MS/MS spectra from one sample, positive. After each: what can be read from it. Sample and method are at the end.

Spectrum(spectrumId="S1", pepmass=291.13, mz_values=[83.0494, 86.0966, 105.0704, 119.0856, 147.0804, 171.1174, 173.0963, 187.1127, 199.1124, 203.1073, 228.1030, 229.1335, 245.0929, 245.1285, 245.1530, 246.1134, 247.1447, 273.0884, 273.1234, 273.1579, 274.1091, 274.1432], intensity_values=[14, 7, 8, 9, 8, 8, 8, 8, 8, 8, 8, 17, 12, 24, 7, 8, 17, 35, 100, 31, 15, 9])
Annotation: Low-mass fragments fit 119.0856 C9H11+, 86.0966 C5H12N+, 83.0494 C5H7O+. tR 130 s.

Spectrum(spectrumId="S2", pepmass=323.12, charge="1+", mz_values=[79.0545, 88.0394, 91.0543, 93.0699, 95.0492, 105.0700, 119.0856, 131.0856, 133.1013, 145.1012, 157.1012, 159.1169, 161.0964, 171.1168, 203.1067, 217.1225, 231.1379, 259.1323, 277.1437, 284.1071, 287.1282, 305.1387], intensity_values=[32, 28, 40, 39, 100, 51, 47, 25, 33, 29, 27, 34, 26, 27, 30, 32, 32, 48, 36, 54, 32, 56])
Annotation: Low-mass fragments fit 171.1168 C13H15+, 159.1169 C12H15+, 131.0856 C10H11+, 119.0856 C9H11+, 105.0700 C8H9+, 95.0492 C6H7O+, 93.0699 C7H9+, 91.0543 C7H7+, 88.0394 C3H6NO2+, 79.0545 C6H7+. Commonly read as 91.0543 (benzyl or tropylium), though other structures fit. tR 301 s.

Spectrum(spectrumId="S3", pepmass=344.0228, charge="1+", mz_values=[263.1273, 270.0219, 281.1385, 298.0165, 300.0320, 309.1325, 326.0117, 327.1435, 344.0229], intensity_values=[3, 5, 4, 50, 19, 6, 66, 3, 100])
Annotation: No confident match or formula. tR 335 s.

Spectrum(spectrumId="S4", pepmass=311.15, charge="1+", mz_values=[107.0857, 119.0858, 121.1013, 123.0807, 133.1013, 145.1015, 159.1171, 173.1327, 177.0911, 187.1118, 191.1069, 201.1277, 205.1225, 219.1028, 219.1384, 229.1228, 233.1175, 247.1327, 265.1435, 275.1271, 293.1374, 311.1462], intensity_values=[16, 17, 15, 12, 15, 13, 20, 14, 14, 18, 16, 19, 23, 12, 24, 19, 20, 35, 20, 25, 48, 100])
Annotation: Low-mass fragments fit 173.1327 C13H17+, 159.1171 C12H15+, 123.0807 C8H11O+, 121.1013 C9H13+, 119.0858 C9H11+, 107.0857 C8H11+. tR 361 s.

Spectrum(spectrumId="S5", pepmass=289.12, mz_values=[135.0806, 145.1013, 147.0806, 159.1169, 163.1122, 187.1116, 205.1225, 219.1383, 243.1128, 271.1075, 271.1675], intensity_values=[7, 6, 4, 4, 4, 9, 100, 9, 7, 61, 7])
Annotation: Low-mass fragments fit 135.0806 C9H11O+. tR 418 s.

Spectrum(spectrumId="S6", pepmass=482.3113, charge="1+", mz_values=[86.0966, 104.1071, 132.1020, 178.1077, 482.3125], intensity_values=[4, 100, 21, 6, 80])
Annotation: Low-mass fragments fit 132.1020 C6H14NO2+, 104.1071 C5H14NO+. Commonly read as 104.1071 (choline), though other structures fit. tR 534 s.

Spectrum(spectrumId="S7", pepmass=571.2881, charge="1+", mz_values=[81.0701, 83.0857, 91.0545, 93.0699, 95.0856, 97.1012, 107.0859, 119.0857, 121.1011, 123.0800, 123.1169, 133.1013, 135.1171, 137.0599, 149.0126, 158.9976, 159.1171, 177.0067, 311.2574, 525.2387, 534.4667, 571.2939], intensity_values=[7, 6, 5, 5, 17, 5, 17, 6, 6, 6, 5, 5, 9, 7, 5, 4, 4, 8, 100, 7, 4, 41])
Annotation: Low-mass fragments fit 135.1171 C10H15+, 121.1011 C9H13+, 119.0857 C9H11+, 107.0859 C8H11+, 95.0856 C7H11+, 93.0699 C7H9+, 83.0857 C6H11+, 81.0701 C6H9+. tR 576 s.

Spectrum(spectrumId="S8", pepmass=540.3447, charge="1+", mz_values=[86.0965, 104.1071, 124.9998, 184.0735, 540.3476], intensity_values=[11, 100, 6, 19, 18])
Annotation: Low-mass fragments fit 104.1071 C5H14NO+, 86.0965 C5H12N+. Commonly read as 104.1071 (choline), though other structures fit. tR 595 s.

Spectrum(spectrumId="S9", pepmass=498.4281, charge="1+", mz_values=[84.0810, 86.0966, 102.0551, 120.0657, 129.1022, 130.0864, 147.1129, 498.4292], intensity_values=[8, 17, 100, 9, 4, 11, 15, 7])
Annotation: Low-mass fragments fit 147.1129 C6H15N2O2+, 130.0864 C6H12NO2+, 120.0657 C4H10NO3+, 102.0551 C4H8NO2+, 86.0966 C5H12N+, 84.0810 C5H10N+. tR 623 s.

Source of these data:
Source given for the study: environmental samples
Acquired on: Q Exactive
Preparation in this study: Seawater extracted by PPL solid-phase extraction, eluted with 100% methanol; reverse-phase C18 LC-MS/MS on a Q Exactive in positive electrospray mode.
This injection: latitude and longitude as deposited: 34.85 N, 121.42 W; extract: PPL solid-phase extraction, methanol elution; method: C18 reverse phase, positive ESI, Q Exactive; material: seawater dissolved organic matter
Study: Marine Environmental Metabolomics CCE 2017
